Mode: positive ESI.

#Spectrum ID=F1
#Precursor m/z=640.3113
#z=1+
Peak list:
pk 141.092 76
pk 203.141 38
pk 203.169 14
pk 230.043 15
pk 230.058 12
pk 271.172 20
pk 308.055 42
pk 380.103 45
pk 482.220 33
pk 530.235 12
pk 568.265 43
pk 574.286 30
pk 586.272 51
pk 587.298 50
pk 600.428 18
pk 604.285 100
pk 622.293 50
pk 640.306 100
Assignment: Losses from the precursor: 2 H2O to 604.285. Low-mass fragments fit 141.092 C8H13O2+. tR 3.0 min.

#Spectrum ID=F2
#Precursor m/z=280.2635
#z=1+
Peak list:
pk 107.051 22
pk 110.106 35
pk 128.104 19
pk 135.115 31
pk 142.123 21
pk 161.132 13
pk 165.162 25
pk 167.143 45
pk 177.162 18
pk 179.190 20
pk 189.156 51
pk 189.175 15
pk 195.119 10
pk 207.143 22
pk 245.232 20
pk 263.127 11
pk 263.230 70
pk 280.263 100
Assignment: Best ion formula, uncertain: C18H34NO+. Much of the strong signal is not assigned to this ion. tR 5.0 min.

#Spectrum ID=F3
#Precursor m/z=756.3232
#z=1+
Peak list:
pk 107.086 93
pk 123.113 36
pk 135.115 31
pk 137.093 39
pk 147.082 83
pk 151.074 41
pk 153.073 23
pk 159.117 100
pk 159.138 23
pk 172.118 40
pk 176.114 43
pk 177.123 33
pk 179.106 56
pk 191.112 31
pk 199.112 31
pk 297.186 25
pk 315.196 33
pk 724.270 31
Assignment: Ion C39H50NO14+, likely [M+H]+ of C39H49NO14; structure open. Class: Naphthofurans. This scan alone may not settle the call. Estimated probability 0.71. tR 3.4 min.
Ranked candidates for C39H49NO14 [M+H]+: Rifamycin b, COC1C=COC2(C)Oc3c(C)c(O)c4c(O)c(cc(OCC(=O)O)c4c3C2=O)N=C(O)C(C)=CC=CC(C)C(O)C(C)C(O)C(C)C(OC(C)=O)C1C 0.22 | Rifamycin L, COC1C=COC2(C)Oc3c(C)c(O)c4c(O)c(cc(OC(=O)CO)c4c3C2=O)NC(=O)C(C)=CC=CC(C)C(O)C(C)C(O)C(C)C(OC(C)=O)C1C 0.14 | CCOc1c(C)c(O)c2c3c1C(=O)OC=CC(OC)C(C)C(OC(C)=O)C(C)C(O)C(C)C(O)C(C)C=CC=C(C)C(O)=NC(=CC31OCC(=O)O1)C2=O 0.03 | none of these 0.61

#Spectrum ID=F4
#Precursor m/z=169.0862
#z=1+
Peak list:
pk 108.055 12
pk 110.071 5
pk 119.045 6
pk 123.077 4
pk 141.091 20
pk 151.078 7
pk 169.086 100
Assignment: Losses from the precursor: CO to 141.091. Ion C9H13O3+, likely [M+H]+ of C9H12O3; structure open. tR 2.7 min.

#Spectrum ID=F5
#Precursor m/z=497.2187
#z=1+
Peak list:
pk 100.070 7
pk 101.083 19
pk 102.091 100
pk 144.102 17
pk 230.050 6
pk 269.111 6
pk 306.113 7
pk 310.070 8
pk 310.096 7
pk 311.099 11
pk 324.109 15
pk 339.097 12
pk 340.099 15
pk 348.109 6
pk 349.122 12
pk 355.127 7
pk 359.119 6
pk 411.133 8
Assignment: Ion C29H29N4O4+, likely [M+H]+ of C29H28N4O4; structure open. This scan alone may not settle the call. Estimated probability 0.72. tR 2.7 min.
Ranked candidates for C29H28N4O4 [M+H]+: 4'-N-methyl-5'-hydroxystaurosporine, COC1C(N(C)C)C(O)C2OC1(C)n1c3ccccc3c3c4c(c5c6ccccc6n2c5c31)C(=O)NC4 0.12 | COC1C(N(C)C)CC2OC1(C)n1c3ccccc3c3c4c(c5c6ccccc6n2c5c31)C(=O)NC4O (in silico) 0.03 | none of these 0.85

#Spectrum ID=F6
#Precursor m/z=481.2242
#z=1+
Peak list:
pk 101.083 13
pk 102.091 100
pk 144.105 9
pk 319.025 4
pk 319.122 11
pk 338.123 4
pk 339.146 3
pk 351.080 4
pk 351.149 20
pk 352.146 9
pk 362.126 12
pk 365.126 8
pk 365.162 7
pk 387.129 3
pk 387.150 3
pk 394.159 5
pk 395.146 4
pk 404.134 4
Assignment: Ion C29H29N4O3+, likely [M+H]+ of C29H28N4O3; structure open. Class: Indoles and derivatives. This scan alone may not settle the call. Estimated probability 0.76. tR 2.7 min.
Ranked candidates for C29H28N4O3 [M+H]+: N,N-Dimethylstaurosporine, COC1C(N(C)C)CC2OC1(C)n1c3ccccc3c3c4c(c5c6ccccc6n2c5c31)C(=O)NC4 0.37 | none of these 0.63

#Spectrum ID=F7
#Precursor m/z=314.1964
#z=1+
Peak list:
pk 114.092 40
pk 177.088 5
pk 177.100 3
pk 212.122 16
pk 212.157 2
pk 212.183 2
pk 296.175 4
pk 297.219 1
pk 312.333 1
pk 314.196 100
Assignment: Best ion formula, uncertain: C16H28NO5+. This scan alone may not settle the call. Estimated probability 0.77. tR 2.1 min.

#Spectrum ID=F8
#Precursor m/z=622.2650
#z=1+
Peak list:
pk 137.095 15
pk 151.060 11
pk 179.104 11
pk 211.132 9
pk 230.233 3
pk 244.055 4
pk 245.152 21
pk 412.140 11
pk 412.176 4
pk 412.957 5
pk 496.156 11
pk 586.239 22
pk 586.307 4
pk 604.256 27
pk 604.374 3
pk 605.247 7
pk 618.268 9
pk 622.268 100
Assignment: Losses from the precursor: 2 H2O to 586.239. tR 3.5 min.

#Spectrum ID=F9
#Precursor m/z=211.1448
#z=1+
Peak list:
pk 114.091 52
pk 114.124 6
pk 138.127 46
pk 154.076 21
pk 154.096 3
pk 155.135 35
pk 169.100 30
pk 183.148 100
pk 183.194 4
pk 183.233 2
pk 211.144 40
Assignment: Losses from the precursor: CO to 183.148. [M+H]+ of C11H18N2O2; a weak lead is Cyclo(proline-leucine), CC(C)CC1NC(=O)C2CCCN2C1=O or something close to it. Class: Carboxylic acids and derivatives. Estimated probability 0.61. tR 1.7 min.
Ranked candidates for C11H18N2O2 [M+H]+: Cyclo(proline-leucine), CC(C)CC1NC(=O)C2CCCN2C1=O 0.61 | CCCC1NC(=O)C2CC(C)CN2C1=O 0.05 | none of these 0.34

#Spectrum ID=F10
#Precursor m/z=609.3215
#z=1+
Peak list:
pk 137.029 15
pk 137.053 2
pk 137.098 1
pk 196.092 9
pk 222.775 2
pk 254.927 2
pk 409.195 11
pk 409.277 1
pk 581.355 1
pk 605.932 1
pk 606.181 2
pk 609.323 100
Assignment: Likely desmethylenylnocardamine, O=C1CCC(=O)N(O)CCCCCNC(=O)CCC(=O)N(O)CCCCNC(=O)CCC(=O)N(O)CCCCCN1 (C26H46N6O9, [M+Na]+). This scan alone may not settle the call. Estimated probability 0.79. tR 1.9 min.
Ranked candidates for C26H46N6O9 [M+Na]+: desmethylenylnocardamine, O=C1CCC(=O)N(O)CCCCCNC(=O)CCC(=O)N(O)CCCCNC(=O)CCC(=O)N(O)CCCCCN1 0.79 | none of these 0.21

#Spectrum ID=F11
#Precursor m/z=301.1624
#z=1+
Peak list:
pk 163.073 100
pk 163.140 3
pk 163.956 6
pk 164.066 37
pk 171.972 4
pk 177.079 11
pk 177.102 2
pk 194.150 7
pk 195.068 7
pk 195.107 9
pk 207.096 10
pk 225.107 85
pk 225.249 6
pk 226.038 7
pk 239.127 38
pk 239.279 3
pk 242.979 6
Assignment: Ion C11H21N6O4+, likely [M+H]+ of C11H20N6O4; structure open. Estimated probability 0.84. tR 2.1 min.

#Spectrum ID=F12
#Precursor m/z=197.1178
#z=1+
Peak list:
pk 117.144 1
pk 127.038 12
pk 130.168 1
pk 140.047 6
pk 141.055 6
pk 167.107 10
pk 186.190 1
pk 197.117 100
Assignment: Losses from the precursor: CH2O to 167.107, C4H8 to 141.055. Ion C11H17O3+, likely [M+H]+ of C11H16O3; structure open. Estimated probability 0.75. tR 3.4 min.
Ranked candidates for C11H16O3 [M+H]+: 3-(2,2-dimethylpropyl)benzene-1,2,4-triol, CC(C)(C)Cc1c(O)ccc(O)c1O 0.07 | 6-pentylbenzene-1,2,4-triol, CCCCCc1cc(O)cc(O)c1O 0.04 | none of these 0.89

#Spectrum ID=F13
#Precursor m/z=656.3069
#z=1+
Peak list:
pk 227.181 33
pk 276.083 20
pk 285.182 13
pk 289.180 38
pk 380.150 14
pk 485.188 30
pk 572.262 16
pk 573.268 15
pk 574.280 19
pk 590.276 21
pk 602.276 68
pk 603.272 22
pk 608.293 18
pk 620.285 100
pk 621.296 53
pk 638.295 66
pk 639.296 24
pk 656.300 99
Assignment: Losses from the precursor: H2O to 638.295, 2 H2O to 620.285, 3 H2O to 602.276. Best ion formula, uncertain: C35H46NO11+. Estimated probability 0.66. tR 3.0 min.
Ranked candidates for C35H45NO11 [M+H]+: Rifamycin W, CC1=CC(CO)C(O)C(C)C(O)C(C)C(O)C(C)C(O)C(C)C=CC=C(C)C(O)=NC2=CC(=O)c3c(c(O)c(C)c(O)c3C2=O)C1=O 0.33 | none of these 0.67

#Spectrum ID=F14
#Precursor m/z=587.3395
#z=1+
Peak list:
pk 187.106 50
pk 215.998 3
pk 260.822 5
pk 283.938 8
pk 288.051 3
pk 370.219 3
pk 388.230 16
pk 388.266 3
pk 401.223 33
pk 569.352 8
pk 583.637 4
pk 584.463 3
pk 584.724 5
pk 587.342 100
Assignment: Likely desmethylenylnocardamine, O=C1CCC(=O)N(O)CCCCCNC(=O)CCC(=O)N(O)CCCCNC(=O)CCC(=O)N(O)CCCCCN1 (C26H46N6O9, [M+H]+). This scan alone may not settle the call. Estimated probability 0.79. tR 1.9 min.
Ranked candidates for C26H46N6O9 [M+H]+: desmethylenylnocardamine, O=C1CCC(=O)N(O)CCCCCNC(=O)CCC(=O)N(O)CCCCNC(=O)CCC(=O)N(O)CCCCCN1 0.79 | none of these 0.21

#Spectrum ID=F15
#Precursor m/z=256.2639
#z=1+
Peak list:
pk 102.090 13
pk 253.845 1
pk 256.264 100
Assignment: Ion C16H34NO+, likely [M+H]+ of C16H33NO; structure open. This scan alone may not settle the call. Estimated probability 0.89. tR 5.2 min.
Ranked candidates for C16H33NO [M+H]+: Palmitamide, CCCCCCCCCCCCCCCC(N)=O 0.12 | none of these 0.88

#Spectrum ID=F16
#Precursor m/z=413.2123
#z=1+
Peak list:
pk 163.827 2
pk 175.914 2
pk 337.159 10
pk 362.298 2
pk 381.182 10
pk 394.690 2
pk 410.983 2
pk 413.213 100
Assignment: The ion is C15H30N6NaO6+. This ion alone may not settle the call. tR 2.8 min.

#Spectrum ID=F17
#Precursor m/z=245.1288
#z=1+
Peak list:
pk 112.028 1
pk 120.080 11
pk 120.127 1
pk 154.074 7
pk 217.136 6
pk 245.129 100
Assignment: Likely cyclo(L-Phe-D-Pro), O=C1NC(Cc2ccccc2)C(=O)N2CCCC12 or a close isomer (C14H16N2O2, [M+H]+). Class: Carboxylic acids and derivatives. Estimated probability 0.72. tR 2.0 min.
Ranked candidates for C14H16N2O2 [M+H]+: cyclo(L-Phe-D-Pro), O=C1NC(Cc2ccccc2)C(=O)N2CCCC12 0.72 | none of these 0.28

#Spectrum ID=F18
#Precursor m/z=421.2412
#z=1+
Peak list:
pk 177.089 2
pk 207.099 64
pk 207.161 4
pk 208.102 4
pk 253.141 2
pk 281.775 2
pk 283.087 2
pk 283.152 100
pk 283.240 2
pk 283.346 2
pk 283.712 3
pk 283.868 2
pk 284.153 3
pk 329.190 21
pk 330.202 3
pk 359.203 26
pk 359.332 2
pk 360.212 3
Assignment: Likely COCOCN(COC)c1nc(N(COC)COC)nc(N(COC)COC)n1 (C16H32N6O7, [M+H]+). Estimated probability 0.73. tR 2.9 min.
Ranked candidates for C16H32N6O7 [M+H]+: COCOCN(COC)c1nc(N(COC)COC)nc(N(COC)COC)n1 0.73 | none of these 0.27

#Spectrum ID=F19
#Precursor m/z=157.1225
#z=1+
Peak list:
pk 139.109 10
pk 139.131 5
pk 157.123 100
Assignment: Best ion formula, uncertain: C9H17O2+. This scan alone may not settle the call. tR 2.0 min.

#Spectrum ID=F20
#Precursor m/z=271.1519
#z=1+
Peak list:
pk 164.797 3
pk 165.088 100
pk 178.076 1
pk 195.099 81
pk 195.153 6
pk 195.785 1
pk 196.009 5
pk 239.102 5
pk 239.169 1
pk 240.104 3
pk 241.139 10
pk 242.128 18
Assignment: Losses from the precursor: CH2O to 241.139. tR 2.0 min.

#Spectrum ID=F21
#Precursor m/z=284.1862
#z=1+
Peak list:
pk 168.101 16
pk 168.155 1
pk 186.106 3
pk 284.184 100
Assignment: Best ion formula, uncertain: C15H26NO4+. Estimated probability 0.89. tR 2.4 min.

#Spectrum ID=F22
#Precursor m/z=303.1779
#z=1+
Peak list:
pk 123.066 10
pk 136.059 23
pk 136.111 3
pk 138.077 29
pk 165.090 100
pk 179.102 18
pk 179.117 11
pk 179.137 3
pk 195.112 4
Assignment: Best ion formula, uncertain: C11H23N6O4+. Estimated probability 0.66. tR 2.0 min.

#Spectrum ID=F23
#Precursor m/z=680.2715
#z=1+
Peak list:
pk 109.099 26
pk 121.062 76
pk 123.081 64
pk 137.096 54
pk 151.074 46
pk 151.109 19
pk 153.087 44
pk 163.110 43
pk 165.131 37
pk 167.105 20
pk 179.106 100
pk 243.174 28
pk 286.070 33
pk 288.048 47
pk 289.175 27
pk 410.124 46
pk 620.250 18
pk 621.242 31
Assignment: Losses from the precursor: C2H4O2 to 620.250. Best ion formula, uncertain: C35H37F3N5O6+. This scan alone may not settle the call. Estimated probability 0.70. tR 3.8 min.
Ranked candidates for C35H36F3N5O6 [M+H]+: COc1ccc(CNC(=O)CN2CCc3c(-c4cccc(OC(F)(F)F)c4)ccc(CNC(=O)C4CC4c4nc(C)no4)c3C2)c(OC)c1 0.24 | none of these 0.76

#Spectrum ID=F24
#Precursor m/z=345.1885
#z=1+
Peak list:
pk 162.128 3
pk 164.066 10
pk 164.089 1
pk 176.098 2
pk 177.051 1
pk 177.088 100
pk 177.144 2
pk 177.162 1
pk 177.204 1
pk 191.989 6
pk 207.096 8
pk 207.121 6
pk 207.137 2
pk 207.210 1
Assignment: Unknown. tR 2.4 min.

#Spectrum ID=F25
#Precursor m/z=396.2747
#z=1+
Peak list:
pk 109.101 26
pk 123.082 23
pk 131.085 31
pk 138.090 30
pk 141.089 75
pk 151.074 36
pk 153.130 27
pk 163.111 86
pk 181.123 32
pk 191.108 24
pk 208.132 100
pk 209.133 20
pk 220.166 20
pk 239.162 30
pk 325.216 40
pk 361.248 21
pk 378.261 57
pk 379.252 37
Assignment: Losses from the precursor: H2O to 378.261. Likely Saliniketal A, CC(=CC=CC(C)C(O)C(C)C(O)C(C)C1OC2(C)CCC(O2)C1C)C(N)=O (C22H37NO5, [M+H]+). Estimated probability 0.76. tR 3.0 min.
Ranked candidates for C22H37NO5 [M+H]+: Saliniketal A, CC(=CC=CC(C)C(O)C(C)C(O)C(C)C1OC2(C)CCC(O2)C1C)C(N)=O 0.76 | none of these 0.24

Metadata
Organism: Salinispora arenicola
Acquired on: 6520 Quadrupole Time-of-Flight LC/MS
Study design: Twenty-one Salinispora strains were grown in A1 medium in triplicate and extracted with ethyl acetate after 7 and 12 days of culture. The study profiles chemical diversity (chemotyping) across species and strains, with medium blanks as controls.
Setting: isolation site: Sea of Cortez
Extract: ethyl acetate
Medium: A1 medium
Time: day 12
Strain: CNH_643
Study: Salinispora chemotyping project
